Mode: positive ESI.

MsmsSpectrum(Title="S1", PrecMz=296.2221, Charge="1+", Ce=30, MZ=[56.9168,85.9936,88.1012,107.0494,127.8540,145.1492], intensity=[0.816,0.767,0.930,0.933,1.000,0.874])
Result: Tentative composition C17H30NO3+. A better scan would help confirm this. Much of the strong signal is not assigned to this ion. Retention time: 0.1 min.

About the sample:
Sample origin: Homo sapiens
Acquired on: Thermo Q Exactive Orbitrap
Study design: Human CD34+ derived erythroid cells were CRISPR edited to delete GLUT1 (SLC2A1) or given a non-targeting guide, then differentiated into reticulocytes. Metabolomics and lipidomics were run to find metabolic changes from GLUT1 absence.
Sample metadata: material: cultured CD34+-derived reticulocytes; extract: MeOH:MeCN:H2O (5:3:2); method: lipidomics, positive mode
Title: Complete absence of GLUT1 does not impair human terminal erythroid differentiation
